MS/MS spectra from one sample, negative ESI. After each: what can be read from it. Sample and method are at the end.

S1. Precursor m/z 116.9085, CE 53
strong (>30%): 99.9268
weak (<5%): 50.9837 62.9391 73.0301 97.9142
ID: Reads as inorganic or metal-containing ion. (p = 0.65) The spectrum may be mixed. tR 9 s.

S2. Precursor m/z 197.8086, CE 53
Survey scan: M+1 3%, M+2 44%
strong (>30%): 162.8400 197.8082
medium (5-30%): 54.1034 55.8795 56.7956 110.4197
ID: Reads as inorganic or metal-containing ion. This scan alone may not settle the call. (p = 0.78). tR 10 s.

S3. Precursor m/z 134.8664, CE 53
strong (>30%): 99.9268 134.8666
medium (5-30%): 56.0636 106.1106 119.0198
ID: Reads as inorganic or metal-containing ion. This scan alone may not settle the call. (p = 0.78) The spectrum may be mixed. tR 12 s.

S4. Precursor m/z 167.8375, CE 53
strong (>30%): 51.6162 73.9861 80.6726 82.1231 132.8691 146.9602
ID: Reads as inorganic or metal-containing ion. This scan alone may not settle the call. (p = 0.78). tR 16 s.

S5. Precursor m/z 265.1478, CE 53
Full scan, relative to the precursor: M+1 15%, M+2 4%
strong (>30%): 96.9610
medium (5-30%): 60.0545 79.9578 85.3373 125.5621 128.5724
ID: C12H25O4S-; most likely C12H26O4S as [M-H]-. No structure assigned. (p = 0.81). tR 20 s.
Structure candidates for C12H26O4S [M-H]-, most likely first: Dodecyl sulfate, CCCCCCCCCCCCOS(=O)(=O)O, p=0.41 | 10-methylundecyl hydrogen sulfate, CC(C)CCCCCCCCCOS(=O)(=O)O, p=0.04 | 2-butyloctyl hydrogen sulfate, CCCCCCC(CCCC)COS(=O)(=O)O, p=0.03 | none of these, p=0.52
Assigned peaks: 96.9610 = HO4S-

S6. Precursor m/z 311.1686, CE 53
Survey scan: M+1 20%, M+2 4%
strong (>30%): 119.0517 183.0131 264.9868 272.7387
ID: C17H27O3S-; most likely C17H28O3S as [M-H]-. No structure assigned. (p = 0.75). tR 23 s.
Structure candidates for C17H28O3S [M-H]-, most likely first: C11-LAS, CCCCCCC(CCCC)c1ccc(S(=O)(=O)O)cc1, p=0.30 | 4-undecan-3-ylbenzenesulfonic acid, CCCCCCCCC(CC)c1ccc(S(=O)(=O)O)cc1, p=0.08 | none of these, p=0.62
Assigned peaks: 119.0517 = C8H7O- | 183.0131 = C8H7O3S-

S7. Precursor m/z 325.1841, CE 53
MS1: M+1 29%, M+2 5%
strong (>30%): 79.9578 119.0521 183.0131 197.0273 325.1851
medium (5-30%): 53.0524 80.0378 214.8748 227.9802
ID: Best ion formula, uncertain: C18H29O3S-. This scan alone may not settle the call. tR 24 s.

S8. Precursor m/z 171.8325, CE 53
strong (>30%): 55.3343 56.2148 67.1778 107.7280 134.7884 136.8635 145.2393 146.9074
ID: Reads as inorganic or metal-containing ion. This scan alone may not settle the call. (p = 0.78). tR 27 s.

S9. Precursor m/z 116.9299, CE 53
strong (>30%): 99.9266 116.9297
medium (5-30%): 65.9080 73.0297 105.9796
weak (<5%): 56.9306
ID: Reads as inorganic or metal-containing ion. (p = 0.65) The spectrum may be mixed. tR 31 s.

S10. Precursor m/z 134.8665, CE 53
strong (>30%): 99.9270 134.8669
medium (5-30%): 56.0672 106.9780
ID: Reads as inorganic or metal-containing ion. This scan alone may not settle the call. (p = 0.78) The spectrum may be mixed. tR 37 s.

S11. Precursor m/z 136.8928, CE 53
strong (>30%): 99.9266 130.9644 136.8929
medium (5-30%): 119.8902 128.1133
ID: Reads as inorganic or metal-containing ion. (p = 0.65). tR 38 s.

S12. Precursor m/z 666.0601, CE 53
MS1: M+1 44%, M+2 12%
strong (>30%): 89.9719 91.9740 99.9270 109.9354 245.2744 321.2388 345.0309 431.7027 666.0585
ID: Reads as inorganic or metal-containing ion. (p = 0.65). tR 41 s.

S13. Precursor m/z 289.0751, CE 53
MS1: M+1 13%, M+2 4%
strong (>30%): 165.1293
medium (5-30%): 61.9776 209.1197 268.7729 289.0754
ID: Best ion formula, uncertain: C12H17O6S-. This scan alone may not settle the call. (p = 0.76). tR 41 s.
Assigned peaks: 165.1293 = C11H17O- | 209.1197 = C12H17O3- | 289.0754 = C12H17O6S- (precursor)

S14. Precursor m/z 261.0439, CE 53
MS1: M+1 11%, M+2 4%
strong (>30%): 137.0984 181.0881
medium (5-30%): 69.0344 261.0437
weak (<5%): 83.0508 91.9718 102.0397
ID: Best ion formula, uncertain: C10H13O6S-. (p = 0.71). tR 44 s.
Assigned peaks: 69.0344 = C4H5O- | 137.0984 = C9H13O- | 181.0881 = C10H13O3- | 261.0437 = C10H13O6S- (precursor)

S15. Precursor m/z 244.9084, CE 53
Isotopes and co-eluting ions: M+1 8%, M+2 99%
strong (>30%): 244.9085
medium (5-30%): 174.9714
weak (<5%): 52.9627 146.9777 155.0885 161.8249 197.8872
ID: Reads as inorganic or metal-containing ion. (p = 0.65). tR 45 s.

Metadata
Source: Rattus norvegicus
Acquired on: Thermo Q Exactive Orbitrap
Preparation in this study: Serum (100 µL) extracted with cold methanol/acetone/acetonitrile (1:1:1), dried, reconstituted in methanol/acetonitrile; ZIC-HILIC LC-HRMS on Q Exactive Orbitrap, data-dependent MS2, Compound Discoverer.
Health: control (group housed)
Treatment: vehicle (saline)
Time: 3 weeks treatment
Material: serum
This injection: group: Control
Title: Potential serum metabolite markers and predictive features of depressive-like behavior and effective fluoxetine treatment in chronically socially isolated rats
